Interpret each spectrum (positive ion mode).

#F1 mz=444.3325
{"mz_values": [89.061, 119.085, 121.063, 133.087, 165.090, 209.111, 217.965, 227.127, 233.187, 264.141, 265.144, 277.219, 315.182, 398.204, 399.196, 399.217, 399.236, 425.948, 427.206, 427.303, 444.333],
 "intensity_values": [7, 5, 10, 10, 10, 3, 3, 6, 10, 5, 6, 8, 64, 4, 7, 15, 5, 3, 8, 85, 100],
 "label": ["", "C9H11+", "", "", "C10H13O2+", "", "", "C12H19O4+", "", "", "", "", "C16H27O6+ (C8H19N lost)", "", "", "", "", "", "", "C24H43O6+ (NH3 lost)", "precursor"]}
Annotation: [M+NH4]+ of C24H42O6; best candidate, uncertain: CC(C)(C)CC(C)(C)c1ccc(OCCOCCOCCOCCOCCO)cc1. A better scan would help confirm this. It comes off at 1.2 min.
Ranked candidates for C24H42O6 [M+NH4]+: CC(C)(C)CC(C)(C)c1ccc(OCCOCCOCCOCCOCCO)cc1 (69%); CCCCCC(C)(C)c1ccc(OCCOCCOCCOCCOCCO)cc1 (5%); none of these (26%)

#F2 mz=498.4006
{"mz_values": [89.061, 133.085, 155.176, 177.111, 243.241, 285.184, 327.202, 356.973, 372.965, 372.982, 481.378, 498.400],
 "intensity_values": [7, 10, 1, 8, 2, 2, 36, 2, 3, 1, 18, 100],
 "label": ["C4H9O2+", "C6H13O3+", "", "", "", "", "C14H31O8+ (C11H25N lost)", "", "", "", "C25H53O8+ (NH3 lost)", "precursor"]}
Annotation: Likely formula C25H52O8 ([M+NH4]+, ion C25H56NO8+). It comes off at 1.4 min.
Ranked candidates for C25H52O8 [M+NH4]+: CCCCCCCCCCCOCCOCCOCCOCCOCCOCCOCCO (30%); CCCCCCCCCC(C)OCCOCCOCCOCCOCCOCCOCCO (in silico) (6%); none of these (64%)

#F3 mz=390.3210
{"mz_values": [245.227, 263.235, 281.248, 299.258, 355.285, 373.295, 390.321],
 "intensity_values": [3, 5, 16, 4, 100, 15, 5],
 "label": ["", "", "C18H33O2+ (C3H11NO3 lost)", "C18H35O3+ (C3H9NO2 lost)", "C21H39O4+ (H2O + NH3 lost)", "C21H41O5+ (NH3 lost)", "precursor"]}
Annotation: Likely formula C21H40O5 ([M+NH4]+, ion C21H44NO5+). Class: Glycerolipids. It comes off at 1.4 min.

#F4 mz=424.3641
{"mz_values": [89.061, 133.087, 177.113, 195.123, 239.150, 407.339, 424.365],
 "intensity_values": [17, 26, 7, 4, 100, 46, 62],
 "label": ["", "", "", "", "C10H23O6+ (C12H27N lost)", "C22H47O6+ (NH3 lost)", "precursor"]}
Annotation: [M+NH4]+ of C22H46O6; probably Laureth-5, CCCCCCCCCCCCOCCOCCOCCOCCOCCO or a near isomer. Class: Organooxygen compounds. It comes off at 1.8 min.
Ranked candidates for C22H46O6 [M+NH4]+: Laureth-5, CCCCCCCCCCCCOCCOCCOCCOCCOCCO (78%); CCCCCCCCCCC(C)OCCOCCOCCOCCOCCO (4%); none of these (18%)

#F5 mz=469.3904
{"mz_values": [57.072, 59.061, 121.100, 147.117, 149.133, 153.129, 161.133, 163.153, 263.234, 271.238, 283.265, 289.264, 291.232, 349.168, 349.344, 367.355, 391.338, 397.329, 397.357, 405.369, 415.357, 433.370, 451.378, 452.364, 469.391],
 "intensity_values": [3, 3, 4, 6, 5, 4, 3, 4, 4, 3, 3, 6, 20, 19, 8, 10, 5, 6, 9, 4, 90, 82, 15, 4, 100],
 "label": ["", "", "", "C11H15+", "C11H17+", "", "", "", "", "", "", "", "", "", "C24H45O+ (C4H8O4 lost)", "", "", "C24H45O4+ (C4H8O lost)", "", "", "C28H47O2+ (3 H2O lost)", "C28H49O3+ (2 H2O lost)", "C28H51O4+ (H2O lost)", "", "precursor"]}
Annotation: Likely formula C28H52O5 ([M+H]+, ion C28H53O5+). It comes off at 1.5 min.

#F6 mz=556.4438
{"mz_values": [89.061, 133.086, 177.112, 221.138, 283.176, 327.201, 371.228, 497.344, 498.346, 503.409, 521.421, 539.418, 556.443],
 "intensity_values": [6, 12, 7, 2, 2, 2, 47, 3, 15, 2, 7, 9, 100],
 "label": ["C4H9O2+", "C6H13O3+", "C8H17O4+", "", "", "C14H31O8+", "C16H35O9+ (C12H27N lost)", "", "", "", "", "C28H59O9+ (NH3 lost)", "precursor"]}
Annotation: [M+NH4]+ of C28H58O9; a weak lead is Octaethylene glycol monododecyl ether, CCCCCCCCCCCCOCCOCCOCCOCCOCCOCCOCCOCCO or something close to it. Class: Organooxygen compounds. It comes off at 1.7 min.
Ranked candidates for C28H58O9 [M+NH4]+: Octaethylene glycol monododecyl ether, CCCCCCCCCCCCOCCOCCOCCOCCOCCOCCOCCOCCO (60%); CCCCCCCCCCC(C)OCCOCCOCCOCCOCCOCCOCCOCCO (in silico) (3%); none of these (37%)

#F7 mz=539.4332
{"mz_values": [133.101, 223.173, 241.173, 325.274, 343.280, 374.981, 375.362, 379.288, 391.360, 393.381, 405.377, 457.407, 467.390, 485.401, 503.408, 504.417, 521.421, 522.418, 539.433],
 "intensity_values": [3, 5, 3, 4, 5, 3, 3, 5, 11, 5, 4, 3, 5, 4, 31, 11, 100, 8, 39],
 "label": ["", "", "", "", "", "", "", "C23H39O4+ (C9H20O2 lost)", "C26H47O2+ (C6H12O4 lost)", "", "", "", "C32H51O2+ (H8O4 lost)", "", "C32H55O4+ (2 H2O lost)", "C32H56O4+•", "C32H57O5+ (H2O lost)", "", "precursor"]}
Annotation: Likely formula C32H58O6 ([M+H]+, ion C32H59O6+). It comes off at 1.6 min.
Ranked candidates for C32H58O6 [M+H]+: 13,20-dioxodotriacontanedioic acid, O=C(O)CCCCCCCCCCCC(=O)CCCCCCC(=O)CCCCCCCCCCCC(=O)O (11%); none of these (89%)

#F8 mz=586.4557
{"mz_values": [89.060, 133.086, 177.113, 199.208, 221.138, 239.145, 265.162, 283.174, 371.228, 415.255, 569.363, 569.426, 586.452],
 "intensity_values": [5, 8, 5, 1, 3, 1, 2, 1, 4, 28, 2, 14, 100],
 "label": ["C4H9O2+", "C6H13O3+", "C8H17O4+", "", "C10H21O5+", "", "", "C12H27O7+", "C16H35O9+", "C18H39O10+ (C11H25N lost)", "", "C29H61O10+ (NH3 lost)", "precursor"]}
Annotation: [M+NH4]+ of C29H60O10; a weak lead is CCCCCCCCCCCOCCOCCOCCOCCOCCOCCOCCOCCOCCO or something close to it. Class: Organooxygen compounds. It comes off at 1.4 min.
Ranked candidates for C29H60O10 [M+NH4]+: CCCCCCCCCCCOCCOCCOCCOCCOCCOCCOCCOCCOCCO (24%); CCCCCCCCCC(C)OCCOCCOCCOCCOCCOCCOCCOCCOCCO (in silico) (5%); none of these (71%)

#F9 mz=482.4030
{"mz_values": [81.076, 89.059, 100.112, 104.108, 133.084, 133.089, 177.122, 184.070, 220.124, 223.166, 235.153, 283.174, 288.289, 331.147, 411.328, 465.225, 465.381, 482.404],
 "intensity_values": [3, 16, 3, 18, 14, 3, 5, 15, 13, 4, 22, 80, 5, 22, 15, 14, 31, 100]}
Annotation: Low-mass fragments fit 104.108 C5H14NO+, 89.059 C4H9O2+. Possible markers: 104.108 (choline), 89.059 (polyethylene glycol unit). No formula scored well. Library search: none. It comes off at 1.6 min.

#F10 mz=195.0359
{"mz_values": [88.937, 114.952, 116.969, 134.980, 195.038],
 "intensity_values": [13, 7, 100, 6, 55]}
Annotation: Likely inorganic or metal-containing ion. It comes off at 1.4 min.

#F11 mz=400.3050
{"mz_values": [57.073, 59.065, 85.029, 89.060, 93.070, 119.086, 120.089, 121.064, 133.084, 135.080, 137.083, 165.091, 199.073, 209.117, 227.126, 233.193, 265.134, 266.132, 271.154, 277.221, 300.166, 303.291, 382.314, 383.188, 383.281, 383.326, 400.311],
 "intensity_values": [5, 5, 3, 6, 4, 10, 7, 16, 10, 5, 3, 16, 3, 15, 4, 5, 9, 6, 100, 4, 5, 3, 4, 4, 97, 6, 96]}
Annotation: Precursor loses NH3 to 383.281. Formula candidates: C22H42NO5+ (score 0.89, explains 55%). Top candidate: [M+NH4]+ of C22H38O5. If C22H42NO5+: fragment formulas: 383.281 C22H39O5+, 271.154 C14H23O5+, 209.117 C12H17O3+, 165.091 C10H13O2+, 135.080 C9H11O+, 119.086 C9H11+. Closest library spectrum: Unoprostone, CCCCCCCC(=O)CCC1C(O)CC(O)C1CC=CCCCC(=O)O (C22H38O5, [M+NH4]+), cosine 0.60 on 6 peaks; too weak to name it. It comes off at 1.3 min.

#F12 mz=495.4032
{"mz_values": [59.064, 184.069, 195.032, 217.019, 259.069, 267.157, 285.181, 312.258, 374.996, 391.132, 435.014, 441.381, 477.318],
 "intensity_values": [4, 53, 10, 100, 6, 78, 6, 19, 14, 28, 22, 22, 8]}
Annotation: Best ion formula, uncertain: C25H55N2O7+. This ion alone may not settle the call. It comes off at 1.5 min.

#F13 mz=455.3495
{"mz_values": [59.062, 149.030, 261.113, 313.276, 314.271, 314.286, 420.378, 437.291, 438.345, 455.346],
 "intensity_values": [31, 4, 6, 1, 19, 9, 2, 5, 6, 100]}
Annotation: Best ion formula, uncertain: C25H47N2O5+. This ion alone may not settle the call. It comes off at 1.7 min.

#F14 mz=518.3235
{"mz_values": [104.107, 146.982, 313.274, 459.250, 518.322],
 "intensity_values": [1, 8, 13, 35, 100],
 "label": ["", "C2H5NaO4P+", "C19H37O3+", "C21H41NaO7P+ (C3H9N lost)", "precursor"]}
Annotation: Tentatively the lipid LPC 16:0 (C24H50NO7P, [M+Na]+). It comes off at 1.6 min.

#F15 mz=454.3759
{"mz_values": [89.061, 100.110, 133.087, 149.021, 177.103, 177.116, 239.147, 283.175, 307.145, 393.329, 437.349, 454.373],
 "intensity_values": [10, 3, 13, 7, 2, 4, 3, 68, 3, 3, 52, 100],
 "label": ["", "", "C6H13O3+", "", "", "", "", "C12H27O7+ (C11H25N lost)", "", "", "C23H49O7+ (NH3 lost)", "precursor"]}
Annotation: [M+NH4]+ of C23H48O7; a weak lead is CCCCCCCCCCCOCCOCCOCCOCCOCCOCCO or something close to it. Class: Organooxygen compounds. It comes off at 1.5 min.
Ranked candidates for C23H48O7 [M+NH4]+: CCCCCCCCCCCOCCOCCOCCOCCOCCOCCO (39%); CCCCCCCCCC(C)OCCOCCOCCOCCOCCOCCO (in silico) (3%); none of these (58%)

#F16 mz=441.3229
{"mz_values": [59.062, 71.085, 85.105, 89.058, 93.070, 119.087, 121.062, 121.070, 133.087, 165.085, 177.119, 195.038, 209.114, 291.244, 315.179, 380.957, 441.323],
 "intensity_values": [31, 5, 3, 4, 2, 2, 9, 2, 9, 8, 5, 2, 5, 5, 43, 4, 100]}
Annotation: Low-mass fragments fit 133.087 C6H13O3+, 119.087 C9H11+, 71.085 C5H11+. Possible markers: 133.087 (polyethylene glycol unit). No formula scored well. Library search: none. It comes off at 1.6 min.

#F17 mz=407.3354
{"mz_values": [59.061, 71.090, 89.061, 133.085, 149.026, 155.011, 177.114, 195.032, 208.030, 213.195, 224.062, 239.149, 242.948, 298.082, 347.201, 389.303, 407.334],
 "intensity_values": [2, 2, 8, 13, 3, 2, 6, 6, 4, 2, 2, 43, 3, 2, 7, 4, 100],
 "label": ["", "", "", "", "", "", "", "", "", "", "", "C10H23O6+ (C12H24 lost)", "", "", "", "", "precursor"]}
Annotation: [M+H]+ of C22H46O6; a weak lead is Laureth-5, CCCCCCCCCCCCOCCOCCOCCOCCOCCO or something close to it. It comes off at 1.9 min.
Ranked candidates for C22H46O6 [M+H]+: Laureth-5, CCCCCCCCCCCCOCCOCCOCCOCCOCCO (30%); CCCCCCCCCCC(C)OCCOCCOCCOCCOCCO (6%); none of these (64%)

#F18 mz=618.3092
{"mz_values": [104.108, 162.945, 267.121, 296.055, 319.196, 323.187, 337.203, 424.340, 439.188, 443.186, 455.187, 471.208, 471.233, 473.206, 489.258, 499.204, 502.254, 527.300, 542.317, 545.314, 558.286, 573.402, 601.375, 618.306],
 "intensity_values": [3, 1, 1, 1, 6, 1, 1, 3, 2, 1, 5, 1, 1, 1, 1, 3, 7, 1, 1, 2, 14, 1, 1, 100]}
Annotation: Precursor loses C2H4O2 to 558.286. Low-mass fragments fit 104.108 C5H14NO+. Possible markers: 104.108 (choline). No formula scored well. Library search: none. It comes off at 1.4 min.

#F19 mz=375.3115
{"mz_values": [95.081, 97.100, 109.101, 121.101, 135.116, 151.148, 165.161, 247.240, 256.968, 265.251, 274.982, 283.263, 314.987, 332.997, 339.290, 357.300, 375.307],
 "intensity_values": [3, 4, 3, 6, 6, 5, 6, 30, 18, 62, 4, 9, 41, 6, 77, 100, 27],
 "label": ["", "", "", "C9H13+", "", "C11H19+", "", "", "", "C18H33O+ (C3H10O4 lost)", "", "C18H35O2+ (C3H8O3 lost)", "", "", "C21H39O3+ (2 H2O lost)", "C21H41O4+ (H2O lost)", "precursor"]}
Annotation: Tentatively the lipid MG 18:0;O (C21H42O5, [M+H]+). It comes off at 1.3 min.

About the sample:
Organism: Homo sapiens
Material: fasted plasma
Method: positive mode QTOF
Clinical group: healthy control
Data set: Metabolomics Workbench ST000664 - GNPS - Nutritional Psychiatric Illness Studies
Tags: Metabolomics Workbench, ST000664, MS analysis
